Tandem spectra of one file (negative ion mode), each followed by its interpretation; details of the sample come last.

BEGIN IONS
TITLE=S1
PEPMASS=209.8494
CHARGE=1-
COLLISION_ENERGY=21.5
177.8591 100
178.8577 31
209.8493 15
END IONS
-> Reads as inorganic or metal-containing ion. Confidence 0.80. Eluted at 1796 s.

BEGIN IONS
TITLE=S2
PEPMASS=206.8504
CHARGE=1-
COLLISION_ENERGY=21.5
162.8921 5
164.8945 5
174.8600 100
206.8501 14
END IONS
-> Reads as inorganic or metal-containing ion. Confidence 0.80. Eluted at 1796 s.

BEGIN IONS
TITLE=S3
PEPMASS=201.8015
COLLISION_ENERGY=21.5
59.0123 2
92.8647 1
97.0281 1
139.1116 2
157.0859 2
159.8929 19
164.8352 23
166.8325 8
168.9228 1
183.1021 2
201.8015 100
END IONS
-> Reads as inorganic or metal-containing ion. Confidence 0.80. Eluted at 1796 s.

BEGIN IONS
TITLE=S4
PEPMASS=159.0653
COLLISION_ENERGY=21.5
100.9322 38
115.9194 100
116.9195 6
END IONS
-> Reads as inorganic or metal-containing ion. Confidence 0.80. The spectrum may be mixed. Eluted at 1797 s.

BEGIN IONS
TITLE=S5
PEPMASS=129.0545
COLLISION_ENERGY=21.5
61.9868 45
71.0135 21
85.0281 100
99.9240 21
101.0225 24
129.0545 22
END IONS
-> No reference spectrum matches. No confident formula. The spectrum may be mixed. Eluted at 1797 s.

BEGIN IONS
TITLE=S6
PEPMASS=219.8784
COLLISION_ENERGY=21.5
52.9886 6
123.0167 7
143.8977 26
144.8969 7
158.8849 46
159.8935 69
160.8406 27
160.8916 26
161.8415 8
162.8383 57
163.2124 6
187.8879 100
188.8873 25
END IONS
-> Reads as inorganic or metal-containing ion. Confidence 0.80. Eluted at 1797 s.

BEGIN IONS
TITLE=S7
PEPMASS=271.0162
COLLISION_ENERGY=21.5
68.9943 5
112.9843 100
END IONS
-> Reads as inorganic or metal-containing ion. Confidence 0.80. Eluted at 1798 s.

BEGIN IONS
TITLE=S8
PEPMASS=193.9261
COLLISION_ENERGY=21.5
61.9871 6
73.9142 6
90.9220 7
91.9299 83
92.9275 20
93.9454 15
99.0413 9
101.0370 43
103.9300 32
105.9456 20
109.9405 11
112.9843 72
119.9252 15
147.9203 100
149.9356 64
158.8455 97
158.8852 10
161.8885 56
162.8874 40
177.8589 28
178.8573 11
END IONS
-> Reads as inorganic or metal-containing ion. Confidence 0.80. The spectrum may be mixed. Eluted at 1798 s.

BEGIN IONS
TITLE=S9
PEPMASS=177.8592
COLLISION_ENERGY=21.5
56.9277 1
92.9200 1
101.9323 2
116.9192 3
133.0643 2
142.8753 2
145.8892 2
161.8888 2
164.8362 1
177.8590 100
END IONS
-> Reads as inorganic or metal-containing ion. Confidence 0.80. Eluted at 1798 s.

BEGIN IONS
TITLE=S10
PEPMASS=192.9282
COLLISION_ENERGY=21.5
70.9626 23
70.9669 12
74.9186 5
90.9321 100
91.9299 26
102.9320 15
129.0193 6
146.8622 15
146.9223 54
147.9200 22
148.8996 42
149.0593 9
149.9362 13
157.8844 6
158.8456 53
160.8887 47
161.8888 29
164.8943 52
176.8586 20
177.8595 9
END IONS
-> Reads as inorganic or metal-containing ion. Confidence 0.80. Eluted at 1798 s.

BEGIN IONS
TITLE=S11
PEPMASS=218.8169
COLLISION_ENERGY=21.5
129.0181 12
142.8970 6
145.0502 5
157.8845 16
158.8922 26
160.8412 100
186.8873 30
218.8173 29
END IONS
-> Reads as inorganic or metal-containing ion. Confidence 0.80. The spectrum may be mixed. Eluted at 1799 s.

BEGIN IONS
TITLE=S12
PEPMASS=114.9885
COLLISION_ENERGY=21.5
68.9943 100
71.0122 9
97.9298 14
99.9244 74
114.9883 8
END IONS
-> Reads as inorganic or metal-containing ion. A better scan would help confirm this. Confidence 0.78. The spectrum may be mixed. Eluted at 1799 s.

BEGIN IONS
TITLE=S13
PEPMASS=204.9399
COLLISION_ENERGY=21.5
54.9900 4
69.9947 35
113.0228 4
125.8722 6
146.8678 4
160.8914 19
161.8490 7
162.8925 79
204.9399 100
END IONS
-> Reads as inorganic or metal-containing ion. A better scan would help confirm this. Confidence 0.78. Eluted at 1799 s.

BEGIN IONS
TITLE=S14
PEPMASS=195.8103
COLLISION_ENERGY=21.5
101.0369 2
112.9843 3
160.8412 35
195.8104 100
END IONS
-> Reads as inorganic or metal-containing ion. Confidence 0.80. Eluted at 1799 s.

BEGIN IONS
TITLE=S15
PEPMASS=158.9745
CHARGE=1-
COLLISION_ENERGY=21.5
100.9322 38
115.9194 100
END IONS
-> Reads as inorganic or metal-containing ion. Confidence 0.80. Eluted at 1799 s.

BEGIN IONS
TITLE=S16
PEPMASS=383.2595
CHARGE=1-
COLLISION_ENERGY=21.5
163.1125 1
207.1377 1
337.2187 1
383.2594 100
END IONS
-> Likely formula C25H36O3 ([M-H]-, ion C25H35O3-). Eluted at 1799 s.

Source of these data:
Sample origin: Solanum lycopersicum
Instrument: Thermo Q Exactive Plus Orbitrap
Preparation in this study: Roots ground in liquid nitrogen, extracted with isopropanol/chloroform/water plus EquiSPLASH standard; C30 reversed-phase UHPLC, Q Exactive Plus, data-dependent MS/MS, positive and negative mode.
Treatment: hypoxia (48 h waterlogging)
Method: C30 reversed phase, negative mode
Strain: Moneymaker
Material: roots
Extract: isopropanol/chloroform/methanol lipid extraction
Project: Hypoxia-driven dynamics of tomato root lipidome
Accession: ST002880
